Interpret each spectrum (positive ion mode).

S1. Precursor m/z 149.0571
(105.031; 100) C5H6NaO+
(149.057; 30) C7H10NaO2+ precursor
(106.035; 11)
(103.051; 6)
(133.073; 5)
(104.056; 3)
Interpretation: C7H10NaO2+; most likely C7H10O2 as [M+Na]+. No structure assigned. Observed at 5.6 min.

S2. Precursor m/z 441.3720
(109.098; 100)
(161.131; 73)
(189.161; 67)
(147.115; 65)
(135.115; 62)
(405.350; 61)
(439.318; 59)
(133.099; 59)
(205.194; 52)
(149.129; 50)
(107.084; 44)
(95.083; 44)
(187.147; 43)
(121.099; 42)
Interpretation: Ion formula C30H49O2+; adduct and structure open. A better scan would help confirm this. Some main peaks are unassigned, so the spectrum may be mixed. Observed at 7.7 min.

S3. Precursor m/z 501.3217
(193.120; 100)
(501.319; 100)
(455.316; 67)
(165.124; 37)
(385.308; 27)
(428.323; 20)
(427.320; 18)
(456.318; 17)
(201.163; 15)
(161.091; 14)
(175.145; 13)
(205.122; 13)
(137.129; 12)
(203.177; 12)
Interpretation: Ion formula probably C30H45O6+. Observed at 5.8 min.

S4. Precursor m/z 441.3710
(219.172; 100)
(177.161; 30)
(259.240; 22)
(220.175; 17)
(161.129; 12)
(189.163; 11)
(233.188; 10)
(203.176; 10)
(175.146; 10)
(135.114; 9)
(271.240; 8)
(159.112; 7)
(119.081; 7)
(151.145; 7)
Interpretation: Ion formula C30H49O2+; adduct and structure open. A better scan would help confirm this. Some main peaks are unassigned, so the spectrum may be mixed. Observed at 7.6 min.

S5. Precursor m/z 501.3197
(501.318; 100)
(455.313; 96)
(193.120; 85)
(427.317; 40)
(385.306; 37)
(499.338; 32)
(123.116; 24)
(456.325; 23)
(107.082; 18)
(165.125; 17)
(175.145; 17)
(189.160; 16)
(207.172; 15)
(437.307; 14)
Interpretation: Ion formula probably C30H45O6+. A better scan would help confirm this. Observed at 5.7 min.

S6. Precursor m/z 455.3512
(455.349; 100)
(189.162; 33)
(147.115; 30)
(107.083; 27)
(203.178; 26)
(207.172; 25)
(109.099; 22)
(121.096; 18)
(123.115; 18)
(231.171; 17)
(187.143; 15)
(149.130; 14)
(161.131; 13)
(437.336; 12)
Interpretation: Ion formula C30H47O3+; adduct and structure open. Some main peaks are unassigned, so the spectrum may be mixed. Observed at 6.9 min.

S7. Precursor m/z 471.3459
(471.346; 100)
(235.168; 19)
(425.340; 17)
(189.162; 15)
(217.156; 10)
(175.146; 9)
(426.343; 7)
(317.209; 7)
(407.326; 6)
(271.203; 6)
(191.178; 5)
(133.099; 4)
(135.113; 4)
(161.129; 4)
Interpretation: Ion formula C30H47O4+; adduct and structure open. A better scan would help confirm this. Observed at 6.1 min.

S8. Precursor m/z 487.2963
(319.108; 100) C17H20O4P+
(375.170; 74) C21H28O4P+
(263.045; 46)
(376.172; 24)
(320.107; 13)
(431.236; 8) C25H36O4P+
(159.118; 6) C12H15+
(264.048; 6)
(95.083; 5)
(187.145; 5)
(109.096; 4)
(432.236; 4)
(175.107; 4)
(133.099; 4)
Interpretation: C29H44O4P+; most likely C29H43O4P as [M+H]+. No structure assigned. A better scan would help confirm this. Observed at 6.8 min.
Candidates for C29H43O4P [M+H]+, with the chance of each: 0.16 CC(C)(C)c1cc2c(c(C(C)(C)C)c1)OP(=O)(O)Oc1c(cc(C(C)(C)C)cc1C(C)(C)C)C2; 0.84 none of these

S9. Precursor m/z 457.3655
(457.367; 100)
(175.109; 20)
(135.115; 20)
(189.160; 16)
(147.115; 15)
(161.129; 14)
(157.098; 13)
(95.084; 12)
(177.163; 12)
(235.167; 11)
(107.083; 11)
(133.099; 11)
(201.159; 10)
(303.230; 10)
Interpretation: Ion formula probably C30H49O3+. Observed at 6.3 min.

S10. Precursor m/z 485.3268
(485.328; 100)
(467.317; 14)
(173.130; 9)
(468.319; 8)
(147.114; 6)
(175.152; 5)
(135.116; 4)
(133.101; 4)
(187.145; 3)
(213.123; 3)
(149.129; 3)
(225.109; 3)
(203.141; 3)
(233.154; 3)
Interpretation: Ion formula probably C30H45O5+. Observed at 5.4 min.

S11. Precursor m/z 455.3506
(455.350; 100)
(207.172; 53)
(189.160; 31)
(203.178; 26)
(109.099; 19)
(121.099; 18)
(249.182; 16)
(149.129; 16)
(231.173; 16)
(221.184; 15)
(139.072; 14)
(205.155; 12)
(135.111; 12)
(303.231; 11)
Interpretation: Ion formula C30H47O3+; adduct and structure open. A better scan would help confirm this. Some main peaks are unassigned, so the spectrum may be mixed. Observed at 6.8 min.

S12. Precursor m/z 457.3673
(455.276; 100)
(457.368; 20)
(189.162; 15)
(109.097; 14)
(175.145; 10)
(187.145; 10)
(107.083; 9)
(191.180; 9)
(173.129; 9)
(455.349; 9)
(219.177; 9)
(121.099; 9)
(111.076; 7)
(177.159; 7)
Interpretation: Ion formula C30H49O3+; adduct and structure open. Some main peaks are unassigned, so the spectrum may be mixed. Observed at 6.6 min.

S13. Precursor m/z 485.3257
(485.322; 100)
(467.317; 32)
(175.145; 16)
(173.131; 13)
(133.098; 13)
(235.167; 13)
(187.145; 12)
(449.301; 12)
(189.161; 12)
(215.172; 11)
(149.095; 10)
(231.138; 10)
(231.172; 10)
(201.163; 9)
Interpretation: Losses from the precursor: H2O to 467.317. Formula: undetermined. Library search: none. Observed at 5.6 min.

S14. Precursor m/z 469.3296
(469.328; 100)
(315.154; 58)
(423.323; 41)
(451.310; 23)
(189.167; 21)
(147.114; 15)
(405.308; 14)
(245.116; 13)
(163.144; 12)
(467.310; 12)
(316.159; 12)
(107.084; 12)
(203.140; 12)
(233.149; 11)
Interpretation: Ion formula probably C30H45O4+. Some main peaks are unassigned, so the spectrum may be mixed. Observed at 6.4 min.

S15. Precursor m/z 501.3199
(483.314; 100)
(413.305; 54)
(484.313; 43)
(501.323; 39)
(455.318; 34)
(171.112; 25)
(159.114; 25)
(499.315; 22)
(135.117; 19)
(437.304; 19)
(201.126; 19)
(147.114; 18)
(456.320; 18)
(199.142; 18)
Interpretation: Ion formula C30H45O6+; adduct and structure open. Observed at 5.5 min.

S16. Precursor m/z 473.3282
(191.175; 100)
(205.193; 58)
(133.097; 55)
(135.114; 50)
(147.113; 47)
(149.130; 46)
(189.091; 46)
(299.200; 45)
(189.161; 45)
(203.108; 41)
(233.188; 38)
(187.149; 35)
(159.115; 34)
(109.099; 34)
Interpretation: Ion formula C29H45O5+; adduct and structure open. A better scan would help confirm this. Some main peaks are unassigned, so the spectrum may be mixed. Observed at 6.7 min.

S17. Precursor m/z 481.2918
(481.291; 100) C28H42NaO5+ precursor
(355.223; 54) C21H32NaO3+
(356.224; 20)
(189.159; 4)
(147.113; 4)
(119.082; 3)
(163.109; 3) C9H16NaO+
(479.346; 3)
(396.247; 3)
(121.098; 3)
(109.097; 2)
(357.221; 2) C26H29O+
(131.087; 2)
(109.028; 2) C6H5O2+
Interpretation: C28H42NaO5+; most likely C28H42O5 as [M+Na]+. No structure assigned. A better scan would help confirm this. Observed at 7.3 min.
Candidates for C28H42O5 [M+Na]+, with the chance of each: 0.30 Chaxine B, CC(C)C(C)C=CC(C)C1CCC2C(=CC(=O)OC3(C)CCC(O)CC3=O)C(=O)CCC21C; 0.03 CC(C)C(C)C=CC(C)C1CCC2C(=CC(=O)OC3CCC(C)(O)C(=O)C3)C(=O)CCC21C; 0.67 none of these

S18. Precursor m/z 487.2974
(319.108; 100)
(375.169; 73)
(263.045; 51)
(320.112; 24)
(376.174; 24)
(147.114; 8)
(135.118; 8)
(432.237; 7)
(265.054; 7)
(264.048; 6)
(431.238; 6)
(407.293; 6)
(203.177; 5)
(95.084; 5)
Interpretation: Ion formula C29H44O4P+; adduct and structure open. A better scan would help confirm this. Observed at 6.8 min.

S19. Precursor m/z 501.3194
(455.315; 100) C29H43O4+
(501.320; 70) C30H45O6+ precursor
(427.320; 47) C28H43O3+
(385.307; 42)
(193.120; 27)
(456.317; 25)
(428.323; 17)
(386.309; 13)
(399.324; 12) C27H43O2+
(383.298; 11)
(437.305; 11) C29H41O3+
(165.124; 10)
(189.160; 10)
(483.304; 8)
Interpretation: Ion formula probably C30H45O6+. A better scan would help confirm this. Observed at 5.6 min.

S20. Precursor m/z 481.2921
(355.224; 100) C21H32NaO3+
(481.292; 95) C28H42NaO5+ precursor
(356.226; 14)
(163.109; 13) C9H16NaO+
(168.063; 11)
(189.161; 10)
(203.184; 9)
(213.122; 9)
(105.065; 8)
(167.076; 8)
(195.120; 7)
(185.089; 7)
(373.239; 7)
(462.322; 7)
Interpretation: C28H42NaO5+; most likely C28H42O5 as [M+Na]+. No structure assigned. Class: Prenol lipids. A better scan would help confirm this. Observed at 7.3 min.
Candidates for C28H42O5 [M+Na]+, with the chance of each: 0.29 Chaxine B, CC(C)C(C)C=CC(C)C1CCC2C(=CC(=O)OC3(C)CCC(O)CC3=O)C(=O)CCC21C; 0.04 CC(C)C(C)C=CC(C)C1CCC2C(=CC(=O)OC3CCC(C)(O)C(=O)C3)C(=O)CCC21C; 0.67 none of these

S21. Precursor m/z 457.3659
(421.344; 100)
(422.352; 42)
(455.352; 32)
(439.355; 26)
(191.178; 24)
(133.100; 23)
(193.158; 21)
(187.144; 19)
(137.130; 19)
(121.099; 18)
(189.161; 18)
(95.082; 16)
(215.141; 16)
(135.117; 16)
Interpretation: Ion formula C30H49O3+; adduct and structure open. A better scan would help confirm this. Observed at 7.4 min.

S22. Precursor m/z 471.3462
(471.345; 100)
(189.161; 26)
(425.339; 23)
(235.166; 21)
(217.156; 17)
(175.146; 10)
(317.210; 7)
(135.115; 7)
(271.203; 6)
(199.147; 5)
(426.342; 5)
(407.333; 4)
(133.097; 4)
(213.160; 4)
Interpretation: Ion formula C30H47O4+; adduct and structure open. A better scan would help confirm this. Observed at 6.1 min.

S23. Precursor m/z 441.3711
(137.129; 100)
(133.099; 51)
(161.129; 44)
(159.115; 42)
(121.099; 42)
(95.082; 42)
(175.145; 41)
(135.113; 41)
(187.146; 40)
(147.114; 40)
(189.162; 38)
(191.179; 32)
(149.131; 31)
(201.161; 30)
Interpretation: Ion formula C30H49O2+; adduct and structure open. A better scan would help confirm this. Some main peaks are unassigned, so the spectrum may be mixed. Observed at 7.5 min.

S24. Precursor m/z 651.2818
(651.281; 100) C37H39N4O7+ precursor
(593.276; 24) C35H37N4O5+
(591.261; 12) C35H35N4O5+
(594.280; 9)
(592.259; 4) C36H36N2O6+•
(533.255; 4)
(460.221; 2) C27H30N3O4+
(461.229; 2)
(595.286; 1)
(534.256; 1)
(505.223; 1) C31H29N4O3+
(619.253; 1) C36H35N4O6+
(492.247; 1)
(623.292; 1)
Interpretation: Ion formula probably C37H39N4O7+. A better scan would help confirm this. Observed at 7.6 min.

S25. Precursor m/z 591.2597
(591.259; 100) C35H35N4O5+ precursor
(531.236; 13) C33H31N4O3+
(533.253; 12) C33H33N4O3+
(532.243; 11)
(487.248; 9)
(234.146; 2)
(534.260; 2) C33H34N4O3+•
(488.248; 2) C33H32N2O2+•
(473.233; 2)
(475.249; 2)
(280.155; 2) C15H22NO4+
(460.227; 2) C32H30NO2+
(518.227; 1)
(474.236; 1)
Interpretation: Ion formula probably C35H35N4O5+. This ion alone may not settle the call. Observed at 7.5 min.

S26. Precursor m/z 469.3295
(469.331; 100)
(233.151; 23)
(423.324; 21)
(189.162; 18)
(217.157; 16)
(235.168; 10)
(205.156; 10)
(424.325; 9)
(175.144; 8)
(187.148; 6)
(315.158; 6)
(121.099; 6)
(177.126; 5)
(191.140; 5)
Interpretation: Ion formula C30H45O4+; adduct and structure open. A better scan would help confirm this. Observed at 6.4 min.

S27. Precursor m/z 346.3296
(310.310; 100) C20H40NO+
(298.307; 47)
(328.319; 32) C20H42NO2+
(292.293; 32)
(280.300; 28) C19H38N+
(346.328; 20) C20H44NO3+ precursor
(95.082; 16)
(311.314; 15)
(282.311; 13)
(329.322; 11)
(135.113; 8)
(121.097; 8)
(293.307; 8)
(299.310; 8)
Interpretation: Ion formula C20H44NO3+; adduct and structure open. A better scan would help confirm this. Observed at 6.1 min.

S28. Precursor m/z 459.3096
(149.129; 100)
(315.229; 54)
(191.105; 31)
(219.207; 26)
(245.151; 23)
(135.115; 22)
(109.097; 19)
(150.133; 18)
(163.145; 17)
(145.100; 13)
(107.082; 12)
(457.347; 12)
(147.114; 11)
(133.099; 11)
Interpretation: Ion formula C28H43O5+; adduct and structure open. A better scan would help confirm this. Some main peaks are unassigned, so the spectrum may be mixed. Observed at 7.3 min.

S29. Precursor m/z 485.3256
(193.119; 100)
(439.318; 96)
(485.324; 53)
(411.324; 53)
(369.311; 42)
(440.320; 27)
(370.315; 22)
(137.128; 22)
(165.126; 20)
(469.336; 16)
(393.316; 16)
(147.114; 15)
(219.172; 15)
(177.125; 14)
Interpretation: Ion formula C30H45O5+; adduct and structure open. A better scan would help confirm this. Some main peaks are unassigned, so the spectrum may be mixed. Observed at 6.9 min.

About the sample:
Sample origin: Atta texana
Instrument: maXis
Study design: A laboratory Atta texana fungus garden fed maple leaves was deconstructed into maple leaves, four fungus garden layers (A to D, top to bottom) and three trash locations (top, middle, bottom). Extracts were profiled by LC-MS/MS to map how molecules change as plant material passes through the garden.
Material: fungus garden
Setting: fungus garden layer D
Method: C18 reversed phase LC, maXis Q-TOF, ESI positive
Extract: dichloromethane-methanol (2:1)
Dataset: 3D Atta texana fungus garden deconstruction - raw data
